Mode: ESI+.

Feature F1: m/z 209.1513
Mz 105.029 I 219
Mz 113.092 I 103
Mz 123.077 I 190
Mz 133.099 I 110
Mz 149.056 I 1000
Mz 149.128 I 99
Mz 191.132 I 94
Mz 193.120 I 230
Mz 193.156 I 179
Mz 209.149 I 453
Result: Ion formula probably C13H21O2+. This scan alone may not settle the call. Much of the strong signal is not assigned to this ion. RT 212 s.

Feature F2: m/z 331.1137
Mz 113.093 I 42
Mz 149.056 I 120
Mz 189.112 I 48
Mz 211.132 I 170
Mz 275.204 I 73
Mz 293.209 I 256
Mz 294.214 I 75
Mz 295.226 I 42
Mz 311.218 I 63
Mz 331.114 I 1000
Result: Ion formula probably C16H20NaO6+. This scan alone may not settle the call. RT 211 s.

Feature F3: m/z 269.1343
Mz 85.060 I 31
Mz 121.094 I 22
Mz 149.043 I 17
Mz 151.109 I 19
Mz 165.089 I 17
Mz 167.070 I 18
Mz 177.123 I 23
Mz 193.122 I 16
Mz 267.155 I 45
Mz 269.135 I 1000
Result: No annotation. RT 227 s.

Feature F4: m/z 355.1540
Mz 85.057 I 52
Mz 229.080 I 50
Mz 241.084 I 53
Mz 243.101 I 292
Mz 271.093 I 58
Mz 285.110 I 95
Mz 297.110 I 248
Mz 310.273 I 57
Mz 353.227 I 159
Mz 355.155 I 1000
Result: Ion formula probably C21H23O5+. RT 228 s.

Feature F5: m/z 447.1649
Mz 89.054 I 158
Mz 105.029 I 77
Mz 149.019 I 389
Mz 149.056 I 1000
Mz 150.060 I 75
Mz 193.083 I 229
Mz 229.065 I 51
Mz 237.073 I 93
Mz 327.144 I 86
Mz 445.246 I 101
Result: Ion formula probably C23H27O9+. This scan alone may not settle the call. Much of the strong signal is not assigned to this ion. RT 220 s.

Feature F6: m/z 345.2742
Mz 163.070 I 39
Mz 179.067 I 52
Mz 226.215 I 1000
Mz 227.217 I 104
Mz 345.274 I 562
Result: Tentatively CCCCCCCCCCCC(=O)NCCN(CCO)CC(=O)O or a related isomer (C18H36N2O4, [M+H]+). Likely class: Carboxylic acids and derivatives. RT 216 s.
Structure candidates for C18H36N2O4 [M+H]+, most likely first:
CCCCCCCCCCCC(=O)NCCN(CCO)CC(=O)O 0.70
not listed 0.30

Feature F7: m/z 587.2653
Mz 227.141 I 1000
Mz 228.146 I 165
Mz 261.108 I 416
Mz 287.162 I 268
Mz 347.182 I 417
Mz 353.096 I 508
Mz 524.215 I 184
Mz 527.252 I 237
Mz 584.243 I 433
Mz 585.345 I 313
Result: Ion formula probably C28H43O13+. Another ion of the same compound would help confirm this. RT 223 s.

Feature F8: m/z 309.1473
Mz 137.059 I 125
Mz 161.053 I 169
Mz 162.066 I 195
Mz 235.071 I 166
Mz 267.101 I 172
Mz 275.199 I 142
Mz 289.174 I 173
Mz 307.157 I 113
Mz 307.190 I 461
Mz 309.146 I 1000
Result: The ion is C20H21O3+. This scan alone may not settle the call. RT 222 s.

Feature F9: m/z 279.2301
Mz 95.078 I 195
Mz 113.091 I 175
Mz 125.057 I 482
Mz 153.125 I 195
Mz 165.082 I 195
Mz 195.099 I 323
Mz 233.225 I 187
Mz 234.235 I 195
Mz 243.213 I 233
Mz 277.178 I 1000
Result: The ion is C18H31O2+. This scan alone may not settle the call. RT 229 s.

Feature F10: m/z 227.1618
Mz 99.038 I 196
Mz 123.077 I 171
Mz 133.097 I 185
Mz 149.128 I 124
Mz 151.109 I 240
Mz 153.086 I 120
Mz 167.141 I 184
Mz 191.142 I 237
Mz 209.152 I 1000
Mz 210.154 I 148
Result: Main product ions: 209.152 C13H21O2+, 191.142 C13H19O+, 167.141 C11H19O+. Ion formula probably C13H23O3+. RT 211 s.

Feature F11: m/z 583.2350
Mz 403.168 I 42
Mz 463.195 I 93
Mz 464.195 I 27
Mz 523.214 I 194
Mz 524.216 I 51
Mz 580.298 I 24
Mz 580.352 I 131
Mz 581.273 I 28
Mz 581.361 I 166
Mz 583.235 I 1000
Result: Ion formula probably C26H40NaO13+. This scan alone may not settle the call. RT 216 s.

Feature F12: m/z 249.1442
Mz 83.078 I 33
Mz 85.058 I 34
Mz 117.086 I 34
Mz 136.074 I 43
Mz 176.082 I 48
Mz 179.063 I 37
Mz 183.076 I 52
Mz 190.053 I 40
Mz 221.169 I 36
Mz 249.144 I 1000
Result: Ion formula probably C13H22NaO3+. Another ion of the same compound would help confirm this. RT 218 s.

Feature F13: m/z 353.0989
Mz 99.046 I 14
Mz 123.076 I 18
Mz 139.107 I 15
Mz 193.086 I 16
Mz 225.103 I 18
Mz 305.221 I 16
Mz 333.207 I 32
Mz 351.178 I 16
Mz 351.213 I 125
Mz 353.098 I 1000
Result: The ion is C18H18NaO6+. Another ion of the same compound would help confirm this. RT 224 s.

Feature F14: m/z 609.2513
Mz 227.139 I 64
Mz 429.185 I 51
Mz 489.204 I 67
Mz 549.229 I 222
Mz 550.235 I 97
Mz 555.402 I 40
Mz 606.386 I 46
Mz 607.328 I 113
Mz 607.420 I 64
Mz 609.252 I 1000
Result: Assigned ions: 429.185 C22H30NaO7+, 227.139 C14H20NaO+. Ion formula probably C28H42NaO13+. RT 224 s.

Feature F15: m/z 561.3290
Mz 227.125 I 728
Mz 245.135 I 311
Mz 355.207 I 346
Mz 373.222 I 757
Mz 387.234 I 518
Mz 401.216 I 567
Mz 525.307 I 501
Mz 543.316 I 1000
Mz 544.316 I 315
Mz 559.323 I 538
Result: Losses from the precursor: H2O to 543.316, 2 H2O to 525.307. RT 229 s.

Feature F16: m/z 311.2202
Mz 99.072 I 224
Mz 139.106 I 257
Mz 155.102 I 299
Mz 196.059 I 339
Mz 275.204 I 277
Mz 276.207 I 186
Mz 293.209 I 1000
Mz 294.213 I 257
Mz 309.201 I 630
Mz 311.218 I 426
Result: The ion is C18H31O4+. This scan alone may not settle the call. Much of the strong signal is not assigned to this ion. RT 213 s.

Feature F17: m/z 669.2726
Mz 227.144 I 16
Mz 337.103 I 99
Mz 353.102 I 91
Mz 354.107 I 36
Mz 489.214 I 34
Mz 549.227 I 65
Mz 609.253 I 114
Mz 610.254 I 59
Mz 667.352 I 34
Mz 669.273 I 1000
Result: Ion formula probably C30H46NaO15+. RT 223 s.

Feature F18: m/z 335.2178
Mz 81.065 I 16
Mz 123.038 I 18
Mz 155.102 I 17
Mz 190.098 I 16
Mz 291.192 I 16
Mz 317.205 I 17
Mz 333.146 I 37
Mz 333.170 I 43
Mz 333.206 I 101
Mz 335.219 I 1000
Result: Ion formula probably C20H31O4+. This scan alone may not settle the call. RT 226 s.

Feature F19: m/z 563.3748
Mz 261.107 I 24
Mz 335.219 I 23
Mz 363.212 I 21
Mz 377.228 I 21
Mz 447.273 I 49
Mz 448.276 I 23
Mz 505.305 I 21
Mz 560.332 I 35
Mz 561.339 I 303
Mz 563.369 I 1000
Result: Ion formula probably C27H56NaO10+. Another ion of the same compound would help confirm this. RT 226 s.

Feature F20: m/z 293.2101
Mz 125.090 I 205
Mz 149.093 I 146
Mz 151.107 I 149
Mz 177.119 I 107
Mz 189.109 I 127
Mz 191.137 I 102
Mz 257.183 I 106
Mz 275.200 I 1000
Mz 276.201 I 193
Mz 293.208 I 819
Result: The ion is C18H29O3+. RT 229 s.

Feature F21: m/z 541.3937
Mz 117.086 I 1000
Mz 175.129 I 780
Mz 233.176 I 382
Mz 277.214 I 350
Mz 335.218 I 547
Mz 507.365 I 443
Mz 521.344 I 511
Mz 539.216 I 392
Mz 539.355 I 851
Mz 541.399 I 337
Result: Ion formula probably C27H57O10+. This scan alone may not settle the call. Much of the strong signal is not assigned to this ion. RT 225 s.

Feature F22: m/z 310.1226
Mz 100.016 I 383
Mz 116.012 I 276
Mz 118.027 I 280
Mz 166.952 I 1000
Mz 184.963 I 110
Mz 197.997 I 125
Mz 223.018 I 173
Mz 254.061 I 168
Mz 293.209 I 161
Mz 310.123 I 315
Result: Fragments: 254.061 C8H17NO4PS+, 223.018 C7H12O4PS+, 197.997 C4H9NO4PS+, 118.027 C7H4NO+. Ion C12H25NO4PS+, likely [M+H]+ of C12H24NO4PS; structure open. RT 217 s.

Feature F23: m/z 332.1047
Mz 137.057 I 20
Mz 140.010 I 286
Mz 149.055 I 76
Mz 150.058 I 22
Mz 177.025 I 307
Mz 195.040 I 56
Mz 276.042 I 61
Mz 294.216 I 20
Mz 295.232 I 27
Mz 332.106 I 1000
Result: Ion C12H24NNaO4PS+, likely [M+Na]+ of C12H24NO4PS; structure open. Another ion of the same compound would help confirm this. RT 216 s.

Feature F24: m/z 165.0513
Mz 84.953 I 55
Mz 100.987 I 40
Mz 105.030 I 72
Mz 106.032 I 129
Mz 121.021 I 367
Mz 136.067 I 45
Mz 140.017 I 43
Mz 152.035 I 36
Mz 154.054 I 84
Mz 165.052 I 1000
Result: Ion formula probably C7H10NaO3+. This scan alone may not settle the call. RT 221 s.

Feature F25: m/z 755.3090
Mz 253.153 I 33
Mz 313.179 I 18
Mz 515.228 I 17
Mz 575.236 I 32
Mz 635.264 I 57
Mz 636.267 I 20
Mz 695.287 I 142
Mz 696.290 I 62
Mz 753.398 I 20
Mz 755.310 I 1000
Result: Main product ions: 575.236 C26H39O14+, 253.153 C16H22NaO+. Ion formula probably C34H52NaO17+. RT 229 s.

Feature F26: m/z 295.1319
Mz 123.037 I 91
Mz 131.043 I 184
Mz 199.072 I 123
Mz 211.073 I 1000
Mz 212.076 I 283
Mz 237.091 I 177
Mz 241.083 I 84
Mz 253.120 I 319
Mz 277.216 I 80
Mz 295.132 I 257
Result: Ion formula probably C19H19O3+. RT 219 s.

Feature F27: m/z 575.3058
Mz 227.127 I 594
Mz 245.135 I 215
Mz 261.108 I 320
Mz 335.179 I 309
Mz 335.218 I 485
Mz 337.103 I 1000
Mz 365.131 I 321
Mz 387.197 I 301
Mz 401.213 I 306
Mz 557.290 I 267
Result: The ion is C28H47O12+. This scan alone may not settle the call. Much of the strong signal is not assigned to this ion. RT 227 s.

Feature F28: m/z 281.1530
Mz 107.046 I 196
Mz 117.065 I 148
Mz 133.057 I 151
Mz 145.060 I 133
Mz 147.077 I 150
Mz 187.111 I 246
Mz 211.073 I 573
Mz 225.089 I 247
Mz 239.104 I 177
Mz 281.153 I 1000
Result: Peaks explained: 225.089 C15H13O2+, 211.073 C14H11O2+. Ion formula probably C19H21O2+. RT 220 s.

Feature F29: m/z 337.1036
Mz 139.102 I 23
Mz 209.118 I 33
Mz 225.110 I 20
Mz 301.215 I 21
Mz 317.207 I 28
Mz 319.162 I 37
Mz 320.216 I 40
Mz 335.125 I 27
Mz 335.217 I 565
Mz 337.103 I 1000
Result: Ion formula probably C18H18NaO5+. Another ion of the same compound would help confirm this. RT 211 s.

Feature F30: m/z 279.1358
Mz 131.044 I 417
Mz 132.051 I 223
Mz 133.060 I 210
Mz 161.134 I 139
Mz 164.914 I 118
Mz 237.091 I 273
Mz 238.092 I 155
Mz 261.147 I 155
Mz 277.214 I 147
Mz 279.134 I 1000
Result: Ion formula probably C19H19O2+. This scan alone may not settle the call. RT 222 s.

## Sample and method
Species: Homo sapiens
MS platform: maXis
Clinical group: healthy
Material: skin
Title: DrugMetabolism
Keywords: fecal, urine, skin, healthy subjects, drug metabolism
